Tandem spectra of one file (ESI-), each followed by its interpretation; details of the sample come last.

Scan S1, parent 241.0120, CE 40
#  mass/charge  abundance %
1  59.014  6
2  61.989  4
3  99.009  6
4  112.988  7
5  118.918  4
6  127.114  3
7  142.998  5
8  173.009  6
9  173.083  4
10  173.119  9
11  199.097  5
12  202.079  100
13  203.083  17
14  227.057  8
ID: Formula: undetermined. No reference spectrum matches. Eluted at 16 s.

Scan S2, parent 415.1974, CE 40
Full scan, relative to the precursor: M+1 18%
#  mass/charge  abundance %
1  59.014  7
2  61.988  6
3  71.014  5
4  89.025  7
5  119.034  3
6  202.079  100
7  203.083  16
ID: Formula: undetermined. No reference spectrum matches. Eluted at 22 s.

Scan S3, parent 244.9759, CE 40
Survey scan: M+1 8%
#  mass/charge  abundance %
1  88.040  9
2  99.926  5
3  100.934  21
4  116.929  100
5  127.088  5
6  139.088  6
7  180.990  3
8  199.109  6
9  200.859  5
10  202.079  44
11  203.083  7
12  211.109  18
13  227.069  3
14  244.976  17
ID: Formula: undetermined. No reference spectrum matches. Eluted at 20 s.

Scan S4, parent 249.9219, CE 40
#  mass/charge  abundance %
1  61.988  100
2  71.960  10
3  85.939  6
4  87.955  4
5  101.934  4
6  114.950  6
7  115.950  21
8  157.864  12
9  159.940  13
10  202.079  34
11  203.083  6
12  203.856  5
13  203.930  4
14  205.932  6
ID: Likely inorganic or metal-containing ion. The spectrum may be mixed. Eluted at 23 s.

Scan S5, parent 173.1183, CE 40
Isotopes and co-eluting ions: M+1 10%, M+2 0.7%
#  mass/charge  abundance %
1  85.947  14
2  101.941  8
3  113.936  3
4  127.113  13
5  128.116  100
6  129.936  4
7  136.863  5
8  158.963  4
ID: Ion formula C9H17O3-; adduct and structure open. Much of the strong signal is not assigned to this ion. Eluted at 15 s.

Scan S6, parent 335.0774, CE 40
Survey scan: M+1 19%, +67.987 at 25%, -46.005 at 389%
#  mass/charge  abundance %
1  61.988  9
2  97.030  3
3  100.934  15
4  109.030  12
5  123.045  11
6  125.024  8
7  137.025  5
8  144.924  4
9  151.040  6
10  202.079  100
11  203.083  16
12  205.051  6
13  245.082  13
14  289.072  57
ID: Ion formula C16H15O8-; adduct and structure open. Much of the strong signal is not assigned to this ion. Eluted at 20 s.

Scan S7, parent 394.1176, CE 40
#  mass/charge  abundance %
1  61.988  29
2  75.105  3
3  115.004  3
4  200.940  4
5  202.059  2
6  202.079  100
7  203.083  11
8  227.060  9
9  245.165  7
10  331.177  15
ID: Formula candidates: C18H21ClN3O5- (66% of fragment height). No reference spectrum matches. Eluted at 16 s.

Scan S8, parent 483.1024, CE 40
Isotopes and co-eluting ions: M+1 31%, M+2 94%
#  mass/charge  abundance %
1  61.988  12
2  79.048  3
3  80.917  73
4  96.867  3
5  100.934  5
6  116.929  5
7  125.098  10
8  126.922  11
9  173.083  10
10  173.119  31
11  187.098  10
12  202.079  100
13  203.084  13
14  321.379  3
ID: Formula: undetermined. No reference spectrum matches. Eluted at 13 s.

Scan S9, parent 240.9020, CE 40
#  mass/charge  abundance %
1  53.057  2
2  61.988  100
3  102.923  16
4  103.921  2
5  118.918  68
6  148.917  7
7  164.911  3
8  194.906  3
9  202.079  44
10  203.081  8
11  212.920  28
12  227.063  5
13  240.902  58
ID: Likely inorganic or metal-containing ion. Eluted at 23 s.

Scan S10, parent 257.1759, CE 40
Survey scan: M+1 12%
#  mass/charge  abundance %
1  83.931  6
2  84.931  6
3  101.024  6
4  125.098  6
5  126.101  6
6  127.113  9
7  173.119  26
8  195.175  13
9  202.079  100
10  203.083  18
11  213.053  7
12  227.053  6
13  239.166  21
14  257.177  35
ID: Ion C14H25O4-, likely [M-H]- of C14H26O4; structure open. Eluted at 14 s.

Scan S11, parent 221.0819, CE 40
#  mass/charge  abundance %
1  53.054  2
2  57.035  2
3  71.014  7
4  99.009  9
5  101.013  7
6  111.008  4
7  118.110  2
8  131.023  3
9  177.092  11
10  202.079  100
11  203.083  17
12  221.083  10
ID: Best ion formula, uncertain: C12H13O4-. Much of the strong signal is not assigned to this ion. Eluted at 14 s.

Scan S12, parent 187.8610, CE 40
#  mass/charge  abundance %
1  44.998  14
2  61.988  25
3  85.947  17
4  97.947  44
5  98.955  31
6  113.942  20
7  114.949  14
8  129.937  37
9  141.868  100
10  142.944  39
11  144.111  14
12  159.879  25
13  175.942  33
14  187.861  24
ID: Likely inorganic or metal-containing ion. The spectrum may be mixed. Eluted at 17 s.

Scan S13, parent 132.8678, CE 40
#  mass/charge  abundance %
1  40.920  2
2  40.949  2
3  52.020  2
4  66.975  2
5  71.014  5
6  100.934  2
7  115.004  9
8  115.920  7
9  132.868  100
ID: Formula: undetermined. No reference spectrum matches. Eluted at 17 s.

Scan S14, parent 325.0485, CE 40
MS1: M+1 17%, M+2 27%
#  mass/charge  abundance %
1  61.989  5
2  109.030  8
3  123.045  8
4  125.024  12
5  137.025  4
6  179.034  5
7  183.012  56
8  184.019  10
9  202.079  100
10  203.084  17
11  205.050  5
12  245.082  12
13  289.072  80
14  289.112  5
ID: Ion formula C15H14ClO6-; adduct and structure open. Eluted at 20 s.

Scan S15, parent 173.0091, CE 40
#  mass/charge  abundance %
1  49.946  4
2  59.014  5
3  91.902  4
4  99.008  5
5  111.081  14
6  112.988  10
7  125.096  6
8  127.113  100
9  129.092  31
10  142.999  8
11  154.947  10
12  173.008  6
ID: Ion formula C6H5O6-; adduct and structure open. The spectrum may be mixed. Eluted at 17 s.

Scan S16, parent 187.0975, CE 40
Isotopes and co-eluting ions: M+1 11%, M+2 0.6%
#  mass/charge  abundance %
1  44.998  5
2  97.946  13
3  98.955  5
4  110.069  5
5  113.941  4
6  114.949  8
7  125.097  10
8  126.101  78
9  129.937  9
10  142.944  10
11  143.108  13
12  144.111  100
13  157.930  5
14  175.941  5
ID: Ion C9H15O4-, likely [M-H]- of C9H16O4; structure open. Much of the strong signal is not assigned to this ion. Eluted at 15 s.

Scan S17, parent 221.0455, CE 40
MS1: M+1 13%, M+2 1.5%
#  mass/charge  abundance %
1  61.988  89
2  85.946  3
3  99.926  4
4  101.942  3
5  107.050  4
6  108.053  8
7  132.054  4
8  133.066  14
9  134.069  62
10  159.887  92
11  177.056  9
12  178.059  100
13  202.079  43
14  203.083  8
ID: Best ion formula, uncertain: C11H9O5-. This scan alone may not settle the call. Much of the strong signal is not assigned to this ion. Eluted at 22 s.

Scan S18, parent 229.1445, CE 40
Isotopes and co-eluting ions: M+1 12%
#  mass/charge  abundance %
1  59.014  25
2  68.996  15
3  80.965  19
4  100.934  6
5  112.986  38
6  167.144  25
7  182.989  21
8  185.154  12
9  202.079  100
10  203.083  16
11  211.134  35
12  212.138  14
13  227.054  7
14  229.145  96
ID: Ion C12H21O4-, likely [M-H]- of C12H22O4; structure open. Eluted at 14 s.

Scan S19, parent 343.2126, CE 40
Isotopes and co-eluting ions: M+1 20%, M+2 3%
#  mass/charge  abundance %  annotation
1  98.001  2
2  116.929  2
3  125.097  16  C8H13O-
4  127.113  11  C8H15O-
5  143.108  16  C8H15O2-
6  173.118  100  C9H17O3-
7  187.098  78  C9H15O4-
8  191.109  2
9  202.079  34
10  202.103  1
11  203.082  5
12  209.118  2
13  227.059  3
14  343.213  20  precursor
ID: Ion C18H31O6-, likely [M-H]- of C18H32O6; structure open. Eluted at 15 s.

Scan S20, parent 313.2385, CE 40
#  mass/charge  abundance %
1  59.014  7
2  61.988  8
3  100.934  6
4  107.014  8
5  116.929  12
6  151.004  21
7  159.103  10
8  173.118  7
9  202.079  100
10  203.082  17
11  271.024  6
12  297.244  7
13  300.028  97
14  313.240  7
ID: Ion formula C18H33O4-; adduct and structure open. Much of the strong signal is not assigned to this ion. The spectrum may be mixed. Eluted at 13 s.

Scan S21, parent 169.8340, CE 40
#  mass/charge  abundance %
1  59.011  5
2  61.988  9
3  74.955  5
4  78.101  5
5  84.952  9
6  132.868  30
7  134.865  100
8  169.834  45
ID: Likely inorganic or metal-containing ion. Eluted at 17 s.

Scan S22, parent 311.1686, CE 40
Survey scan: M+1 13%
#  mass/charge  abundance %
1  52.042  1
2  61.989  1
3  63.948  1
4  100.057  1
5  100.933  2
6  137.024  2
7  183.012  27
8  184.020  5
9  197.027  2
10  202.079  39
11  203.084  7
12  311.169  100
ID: Ion C17H27O3S-, likely [M-H]- of C17H28O3S; structure open. Eluted at 20 s.

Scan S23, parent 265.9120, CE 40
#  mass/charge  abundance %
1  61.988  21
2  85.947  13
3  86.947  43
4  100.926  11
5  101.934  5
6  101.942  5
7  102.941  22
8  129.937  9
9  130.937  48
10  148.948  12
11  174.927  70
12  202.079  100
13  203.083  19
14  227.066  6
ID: Likely inorganic or metal-containing ion. Eluted at 24 s.

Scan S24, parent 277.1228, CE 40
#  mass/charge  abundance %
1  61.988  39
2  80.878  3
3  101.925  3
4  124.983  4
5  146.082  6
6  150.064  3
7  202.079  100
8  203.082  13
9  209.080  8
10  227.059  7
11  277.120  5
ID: Formula candidates: C11H21N2O4S- (58% of fragment height). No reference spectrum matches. The spectrum may be mixed. Eluted at 17 s.

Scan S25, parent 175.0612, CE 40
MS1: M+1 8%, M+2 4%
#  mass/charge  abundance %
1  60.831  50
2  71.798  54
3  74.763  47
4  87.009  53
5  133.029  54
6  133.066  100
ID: Ion formula C7H11O5-; adduct and structure open. Much of the strong signal is not assigned to this ion. Eluted at 16 s.

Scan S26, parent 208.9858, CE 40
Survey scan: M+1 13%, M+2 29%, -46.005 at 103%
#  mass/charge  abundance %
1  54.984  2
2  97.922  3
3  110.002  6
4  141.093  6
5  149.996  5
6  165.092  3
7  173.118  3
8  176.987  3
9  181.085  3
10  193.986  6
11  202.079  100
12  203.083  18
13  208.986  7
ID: Ion formula C6H6ClO6-; adduct and structure open. This ion alone may not settle the call. Much of the strong signal is not assigned to this ion. Eluted at 15 s.

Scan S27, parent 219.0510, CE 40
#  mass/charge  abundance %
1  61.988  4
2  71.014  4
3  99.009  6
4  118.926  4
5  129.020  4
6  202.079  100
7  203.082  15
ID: Best ion formula, uncertain: C8H11O7-. Much of the strong signal is not assigned to this ion. Eluted at 19 s.

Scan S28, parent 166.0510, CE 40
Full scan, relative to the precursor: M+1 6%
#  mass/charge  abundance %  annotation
1  60.920  5
2  78.872  4
3  108.045  62  C6H6NO- loss of C2H2O2
4  136.041  10  C7H6NO2- loss of CH2O
5  138.056  79  C7H8NO2- loss of CO
6  166.051  100  precursor
ID: Tentatively Pyridoxal, Cc1ncc(CO)c(C=O)c1O (C8H9NO3, [M-H]-). Likely class: Pyridines and derivatives. Eluted at 19 s.
Structure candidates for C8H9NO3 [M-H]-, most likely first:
- Pyridoxal, Cc1ncc(CO)c(C=O)c1O, p=0.68
- 6-methyl-1,3-dihydrofuro[3,4-c]pyridine-3,7-diol, Cc1ncc2c(c1O)COC2O, p=0.07
- 3-hydroxy-5-(hydroxymethyl)-4-methylpyridine-2-carbaldehyde, Cc1c(CO)cnc(C=O)c1O, p=0.04
- something else, p=0.21

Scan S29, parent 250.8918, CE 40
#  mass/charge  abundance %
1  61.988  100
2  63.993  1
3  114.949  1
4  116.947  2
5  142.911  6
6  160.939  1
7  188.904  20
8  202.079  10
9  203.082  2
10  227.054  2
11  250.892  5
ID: Likely inorganic or metal-containing ion. Eluted at 23 s.

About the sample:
Mass spectrometer: Thermo Orbitrap Exploris 240
Preparation in this study: Frozen ground tissue extracted with biphasic MTBE/water/acetonitrile; aqueous phase analysed by HILIC ( BEH) on Orbitrap Exploris 240, negative mode; MS/MS on pooled samples.
Run type: pooled QC
Sample metadata: material: Plant; treatment factor: No Treatment; tissue factor: Pooled Sample; chromatography: HILIC; Acquity BEH (50 mm length × 2.1 mm i.d. 1.7 µm particle size)
Study: Untargeted analysis of Gastrolobium bilobum
